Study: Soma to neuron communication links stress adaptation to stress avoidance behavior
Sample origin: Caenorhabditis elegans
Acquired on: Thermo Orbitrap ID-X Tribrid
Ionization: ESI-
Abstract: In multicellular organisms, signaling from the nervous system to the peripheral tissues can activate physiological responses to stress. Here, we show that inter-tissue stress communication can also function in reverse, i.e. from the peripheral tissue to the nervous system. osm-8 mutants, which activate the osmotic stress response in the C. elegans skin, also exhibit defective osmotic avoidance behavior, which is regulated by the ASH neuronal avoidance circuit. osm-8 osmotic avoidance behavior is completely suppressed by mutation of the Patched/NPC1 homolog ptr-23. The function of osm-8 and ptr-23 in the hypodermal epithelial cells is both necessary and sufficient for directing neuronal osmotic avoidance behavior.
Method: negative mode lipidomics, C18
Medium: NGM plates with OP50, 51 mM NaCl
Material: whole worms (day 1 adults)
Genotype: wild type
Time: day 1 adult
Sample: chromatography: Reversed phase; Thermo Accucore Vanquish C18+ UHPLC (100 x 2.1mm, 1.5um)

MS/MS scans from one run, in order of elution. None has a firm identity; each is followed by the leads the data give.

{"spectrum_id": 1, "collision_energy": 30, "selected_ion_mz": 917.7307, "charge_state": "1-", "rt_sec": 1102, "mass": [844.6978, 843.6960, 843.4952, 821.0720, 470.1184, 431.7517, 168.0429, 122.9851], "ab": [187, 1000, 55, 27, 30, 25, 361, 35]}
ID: Tentatively the lipid SM 44:1;O3 (C49H99N2O7P, [M+CH3COO]-). (p = 0.65)

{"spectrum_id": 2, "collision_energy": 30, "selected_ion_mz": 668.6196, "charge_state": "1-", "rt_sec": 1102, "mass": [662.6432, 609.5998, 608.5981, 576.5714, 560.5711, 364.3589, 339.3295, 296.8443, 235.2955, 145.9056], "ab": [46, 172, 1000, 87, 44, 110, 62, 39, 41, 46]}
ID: Losses from the precursor: C2H4O2 to 608.5981. Tentatively the lipid Cer 39:0;O2 (C39H79NO3, [M+CH3COO]-). This scan alone may not settle the call. (p = 0.67)

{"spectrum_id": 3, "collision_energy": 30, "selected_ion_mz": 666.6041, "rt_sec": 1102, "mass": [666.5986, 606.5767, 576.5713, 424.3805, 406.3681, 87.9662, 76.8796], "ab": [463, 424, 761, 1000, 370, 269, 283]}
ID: Ion formula C41H80NO5-; adduct and structure open. This scan alone may not settle the call. (p = 0.95)

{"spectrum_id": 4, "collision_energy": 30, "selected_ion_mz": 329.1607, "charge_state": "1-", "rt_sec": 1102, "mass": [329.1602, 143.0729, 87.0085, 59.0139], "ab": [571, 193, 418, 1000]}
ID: Tentative composition C16H25O7-. This scan alone may not settle the call. (p = 0.83)

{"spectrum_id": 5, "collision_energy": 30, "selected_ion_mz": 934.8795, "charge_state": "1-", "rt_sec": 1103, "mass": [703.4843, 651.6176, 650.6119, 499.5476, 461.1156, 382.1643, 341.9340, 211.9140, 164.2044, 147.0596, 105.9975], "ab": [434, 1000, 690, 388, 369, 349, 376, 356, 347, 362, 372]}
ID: Tentative composition C59H116NO6-. This scan alone may not settle the call. Much of the strong signal is not assigned to this ion.

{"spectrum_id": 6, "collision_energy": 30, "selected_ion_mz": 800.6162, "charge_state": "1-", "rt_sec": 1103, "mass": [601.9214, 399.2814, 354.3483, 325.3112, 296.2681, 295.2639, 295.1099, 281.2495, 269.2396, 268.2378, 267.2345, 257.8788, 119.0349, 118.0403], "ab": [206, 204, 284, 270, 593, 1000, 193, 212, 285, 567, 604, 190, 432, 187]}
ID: Tentatively the lipid PE 40:1 (C45H88NO8P, [M-H]-).

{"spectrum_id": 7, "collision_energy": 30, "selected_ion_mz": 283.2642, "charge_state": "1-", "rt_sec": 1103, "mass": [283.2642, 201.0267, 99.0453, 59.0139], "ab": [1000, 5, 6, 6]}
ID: Peaks explained: 99.0453 C5H7O2-, 59.0139 C2H3O2-. Tentative composition C18H35O2-. (p = 0.89).
Candidates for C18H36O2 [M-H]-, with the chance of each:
  Palmityl acetate, CCCCCCCCCCCCCCCCOC(C)=O (25%)
  other (75%)

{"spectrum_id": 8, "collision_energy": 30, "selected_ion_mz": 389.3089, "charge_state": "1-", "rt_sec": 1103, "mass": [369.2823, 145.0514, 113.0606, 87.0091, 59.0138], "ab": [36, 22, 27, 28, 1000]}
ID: Ranked ion formulas (unconfirmed): C22H45O3S-, score 0.79. The first would be C22H46O3S as [M-H]-. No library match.

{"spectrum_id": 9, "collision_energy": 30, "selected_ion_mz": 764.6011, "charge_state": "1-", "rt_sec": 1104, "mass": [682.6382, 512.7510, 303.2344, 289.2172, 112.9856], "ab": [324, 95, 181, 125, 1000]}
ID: Probably Cer 41:1;O3, C41H81NO4, as [M+CF3COO]-. Another ion of the same compound would help confirm this. (p = 0.89)

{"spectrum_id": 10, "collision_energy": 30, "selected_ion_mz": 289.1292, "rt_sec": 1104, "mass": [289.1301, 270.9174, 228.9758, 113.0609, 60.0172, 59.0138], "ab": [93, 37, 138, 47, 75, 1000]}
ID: Tentative composition C13H21O7-. This scan alone may not settle the call. (p = 0.79) The spectrum may be mixed.

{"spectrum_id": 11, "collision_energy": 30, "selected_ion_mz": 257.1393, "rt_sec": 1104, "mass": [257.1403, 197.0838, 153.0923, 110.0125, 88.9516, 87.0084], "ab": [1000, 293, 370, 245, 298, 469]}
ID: Assigned ions: 153.0923 C9H13O2-, 87.0084 C3H3O3-. Tentative composition C13H21O5-. (p = 0.53) The spectrum may be mixed.

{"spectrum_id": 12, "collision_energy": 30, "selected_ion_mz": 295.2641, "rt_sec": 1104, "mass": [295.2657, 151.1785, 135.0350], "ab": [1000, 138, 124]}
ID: Tentative composition C19H35O2-. May be an in-source fragment. The spectrum may be mixed.

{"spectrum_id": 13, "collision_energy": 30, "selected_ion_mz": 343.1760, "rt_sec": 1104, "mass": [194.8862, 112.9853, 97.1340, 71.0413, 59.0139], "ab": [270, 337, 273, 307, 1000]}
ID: Tentative composition C17H27O7-. The spectrum may be mixed.

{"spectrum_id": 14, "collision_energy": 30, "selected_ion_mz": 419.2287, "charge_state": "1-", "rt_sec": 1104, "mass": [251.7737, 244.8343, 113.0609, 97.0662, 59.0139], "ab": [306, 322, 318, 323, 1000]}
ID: Ion formula C20H35O9-; adduct and structure open. This scan alone may not settle the call. (p = 0.94)

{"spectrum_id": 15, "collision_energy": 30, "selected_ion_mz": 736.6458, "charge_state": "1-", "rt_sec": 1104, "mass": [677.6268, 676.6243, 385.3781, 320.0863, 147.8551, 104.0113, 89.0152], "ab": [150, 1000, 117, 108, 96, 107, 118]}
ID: Losses from the precursor: C2H4O2 to 676.6243. Probably Cer 43:2;O3, C43H83NO4, as [M+CH3COO]-. (p = 0.74)

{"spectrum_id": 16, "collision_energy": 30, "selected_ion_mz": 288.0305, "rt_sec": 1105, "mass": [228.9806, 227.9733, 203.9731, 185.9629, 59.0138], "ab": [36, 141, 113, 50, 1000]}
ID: Ranked ion formulas (unconfirmed): C11H12Cl2N3O2-, score 0.08. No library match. The spectrum may be mixed.

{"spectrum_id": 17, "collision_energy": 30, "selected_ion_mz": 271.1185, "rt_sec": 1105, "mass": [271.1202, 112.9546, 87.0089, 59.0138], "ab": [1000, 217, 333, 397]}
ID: Main product ions: 87.0089 C3H3O3-, 59.0138 C2H3O2-. Tentative composition C13H19O6-. (p = 0.86)

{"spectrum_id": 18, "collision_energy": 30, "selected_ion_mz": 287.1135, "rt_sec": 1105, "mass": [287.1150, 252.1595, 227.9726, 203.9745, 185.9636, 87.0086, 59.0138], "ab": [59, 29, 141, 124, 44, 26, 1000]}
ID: Tentative composition C13H19O7-. (p = 0.56) The spectrum may be mixed.

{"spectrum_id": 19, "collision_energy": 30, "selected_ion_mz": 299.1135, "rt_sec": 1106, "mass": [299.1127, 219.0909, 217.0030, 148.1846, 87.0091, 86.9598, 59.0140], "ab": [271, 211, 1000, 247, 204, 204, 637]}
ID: Tentative composition C14H19O7-. This scan alone may not settle the call. The spectrum may be mixed.
